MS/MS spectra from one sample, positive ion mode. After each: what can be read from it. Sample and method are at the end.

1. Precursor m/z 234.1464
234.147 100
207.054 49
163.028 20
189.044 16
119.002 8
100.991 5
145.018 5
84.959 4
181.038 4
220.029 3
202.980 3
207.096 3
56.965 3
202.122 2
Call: The ion is C12H21NNaO2+. Another ion of the same compound would help confirm this. Eluted at 10.3 min.

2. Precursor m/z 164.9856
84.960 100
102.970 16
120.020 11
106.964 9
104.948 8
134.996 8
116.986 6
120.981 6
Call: Likely inorganic or metal-containing ion. Eluted at 10.3 min.

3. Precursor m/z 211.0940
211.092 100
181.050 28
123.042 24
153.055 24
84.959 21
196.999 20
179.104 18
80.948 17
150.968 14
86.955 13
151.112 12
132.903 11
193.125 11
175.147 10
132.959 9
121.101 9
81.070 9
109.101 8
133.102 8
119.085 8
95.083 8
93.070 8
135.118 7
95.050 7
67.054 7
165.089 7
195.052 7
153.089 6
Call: Neutral losses: CH2O2 to 165.089. Eluted at 10.3 min.

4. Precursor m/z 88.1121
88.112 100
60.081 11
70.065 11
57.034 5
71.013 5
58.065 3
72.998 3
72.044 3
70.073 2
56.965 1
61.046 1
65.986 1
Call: Ion C5H14N+, likely [M+H]+ of C5H13N; structure open. Eluted at 10.4 min.

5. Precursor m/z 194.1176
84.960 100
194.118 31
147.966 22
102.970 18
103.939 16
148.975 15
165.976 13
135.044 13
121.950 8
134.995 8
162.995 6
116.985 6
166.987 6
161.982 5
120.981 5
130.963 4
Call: Ion formula probably C11H16NO2+. This spectrum alone may not be enough to confirm it. Much of the strong signal is not assigned to this ion. Eluted at 10.4 min.

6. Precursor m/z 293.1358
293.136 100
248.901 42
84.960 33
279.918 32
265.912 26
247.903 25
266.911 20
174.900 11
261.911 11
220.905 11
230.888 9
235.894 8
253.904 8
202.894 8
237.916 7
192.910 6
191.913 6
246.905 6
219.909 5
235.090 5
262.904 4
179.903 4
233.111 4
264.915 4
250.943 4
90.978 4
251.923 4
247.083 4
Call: Likely inorganic or metal-containing ion. Eluted at 10.4 min.

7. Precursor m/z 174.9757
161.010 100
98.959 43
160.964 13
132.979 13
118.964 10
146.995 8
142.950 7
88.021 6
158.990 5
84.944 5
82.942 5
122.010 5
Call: Likely inorganic or metal-containing ion. Eluted at 10.4 min.

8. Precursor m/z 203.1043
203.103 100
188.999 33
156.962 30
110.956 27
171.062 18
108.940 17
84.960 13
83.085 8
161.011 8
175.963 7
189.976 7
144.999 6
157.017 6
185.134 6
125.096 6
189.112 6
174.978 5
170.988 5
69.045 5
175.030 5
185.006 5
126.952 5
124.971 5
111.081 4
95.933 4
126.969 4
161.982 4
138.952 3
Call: No annotation. Eluted at 10.4 min.

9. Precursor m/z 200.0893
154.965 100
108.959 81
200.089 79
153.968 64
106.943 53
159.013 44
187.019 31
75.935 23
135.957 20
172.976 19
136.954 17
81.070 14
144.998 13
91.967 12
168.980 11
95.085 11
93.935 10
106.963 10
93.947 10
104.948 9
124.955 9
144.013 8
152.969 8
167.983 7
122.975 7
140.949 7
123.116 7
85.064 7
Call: Likely inorganic or metal-containing ion. Eluted at 10.4 min.

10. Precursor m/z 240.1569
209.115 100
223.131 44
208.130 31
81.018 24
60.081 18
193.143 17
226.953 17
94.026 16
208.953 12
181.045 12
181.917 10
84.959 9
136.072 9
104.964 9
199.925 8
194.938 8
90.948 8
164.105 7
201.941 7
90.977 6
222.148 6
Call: Neutral losses: NH3 to 223.131, CH5N to 209.115, CH4O to 208.130. Tentative formulas, best first: C11H23NNaO3+ 0.40. Eluted at 10.4 min.

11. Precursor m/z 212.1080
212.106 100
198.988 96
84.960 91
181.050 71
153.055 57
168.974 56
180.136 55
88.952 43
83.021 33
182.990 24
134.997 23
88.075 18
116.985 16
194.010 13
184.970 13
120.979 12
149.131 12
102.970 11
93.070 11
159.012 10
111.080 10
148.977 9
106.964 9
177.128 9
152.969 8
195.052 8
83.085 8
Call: Unassigned. Eluted at 10.4 min.

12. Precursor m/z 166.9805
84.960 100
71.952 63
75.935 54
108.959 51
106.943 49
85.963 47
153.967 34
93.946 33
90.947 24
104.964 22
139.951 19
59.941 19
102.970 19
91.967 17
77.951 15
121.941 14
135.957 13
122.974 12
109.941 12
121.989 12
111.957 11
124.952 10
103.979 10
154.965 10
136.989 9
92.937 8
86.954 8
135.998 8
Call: Likely inorganic or metal-containing ion. Eluted at 10.4 min.

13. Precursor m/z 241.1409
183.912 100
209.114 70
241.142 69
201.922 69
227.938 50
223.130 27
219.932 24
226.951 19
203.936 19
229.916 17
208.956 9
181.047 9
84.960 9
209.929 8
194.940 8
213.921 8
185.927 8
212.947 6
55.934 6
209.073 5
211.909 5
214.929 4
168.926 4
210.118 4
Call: Likely inorganic or metal-containing ion. Eluted at 10.4 min.

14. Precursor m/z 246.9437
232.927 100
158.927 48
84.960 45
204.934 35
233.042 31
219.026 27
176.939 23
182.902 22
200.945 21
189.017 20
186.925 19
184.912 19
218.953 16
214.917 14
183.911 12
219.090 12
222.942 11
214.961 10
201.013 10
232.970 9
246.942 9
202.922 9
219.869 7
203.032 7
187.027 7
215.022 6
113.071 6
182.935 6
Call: Likely inorganic or metal-containing ion. Eluted at 10.5 min.

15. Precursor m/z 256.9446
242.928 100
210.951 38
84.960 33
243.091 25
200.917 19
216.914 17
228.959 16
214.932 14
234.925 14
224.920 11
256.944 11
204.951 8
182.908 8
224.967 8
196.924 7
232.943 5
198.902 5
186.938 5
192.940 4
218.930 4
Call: Likely inorganic or metal-containing ion. Eluted at 10.5 min.

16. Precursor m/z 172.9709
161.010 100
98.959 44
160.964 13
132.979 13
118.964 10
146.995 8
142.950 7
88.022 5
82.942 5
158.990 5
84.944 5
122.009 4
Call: Likely inorganic or metal-containing ion. Eluted at 10.5 min.

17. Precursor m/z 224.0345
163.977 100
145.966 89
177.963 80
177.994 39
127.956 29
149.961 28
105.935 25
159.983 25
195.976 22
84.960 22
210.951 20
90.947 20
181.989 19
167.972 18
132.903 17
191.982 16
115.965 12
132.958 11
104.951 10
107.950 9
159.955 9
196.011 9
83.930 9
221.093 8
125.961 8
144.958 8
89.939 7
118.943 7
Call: Likely inorganic or metal-containing ion. Eluted at 10.5 min.

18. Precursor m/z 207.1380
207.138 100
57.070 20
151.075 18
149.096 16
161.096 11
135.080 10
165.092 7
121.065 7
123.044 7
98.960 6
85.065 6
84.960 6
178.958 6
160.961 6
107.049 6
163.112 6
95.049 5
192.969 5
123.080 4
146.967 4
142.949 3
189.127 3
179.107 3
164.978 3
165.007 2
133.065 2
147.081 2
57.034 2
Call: Ion C13H19O2+, likely [M+H]+ of C13H18O2; structure open. Eluted at 10.5 min.
Peaks:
  m/z 57.034 C3H5O+
  m/z 57.070 C4H9+
  m/z 85.065 C5H9O+
  m/z 95.049 C6H7O+
  m/z 107.049 C7H7O+
  m/z 121.065 C8H9O+ (loss of C5H10O)
  m/z 123.044 C7H7O2+ (loss of C6H12)
  m/z 123.080 C8H11O+ (loss of C5H8O)
  m/z 133.065 C9H9O+ (loss of C4H10O)
  m/z 135.080 C9H11O+ (loss of C4H8O)
  m/z 147.081 C10H11O+ (loss of C3H8O)
  m/z 149.096 C10H13O+ (loss of C3H6O)
  m/z 151.075 C9H11O2+ (loss of C4H8)
  m/z 161.096 C11H13O+ (loss of C2H6O)
  m/z 163.112 C11H15O+ (loss of C2H4O)
  m/z 165.092 C10H13O2+ (loss of C3H6)
  m/z 179.107 C11H15O2+ (loss of C2H4)
  m/z 189.127 C13H17O+ (loss of H2O)
  m/z 207.138 precursor

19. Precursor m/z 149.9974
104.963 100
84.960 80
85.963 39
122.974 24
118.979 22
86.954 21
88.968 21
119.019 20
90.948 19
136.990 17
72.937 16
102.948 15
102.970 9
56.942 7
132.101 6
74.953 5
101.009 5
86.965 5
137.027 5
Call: Likely inorganic or metal-containing ion. Eluted at 10.5 min.

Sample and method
Source: Mus musculus
MS platform: Q Exactive HF
Material: pancreatic islets
Study: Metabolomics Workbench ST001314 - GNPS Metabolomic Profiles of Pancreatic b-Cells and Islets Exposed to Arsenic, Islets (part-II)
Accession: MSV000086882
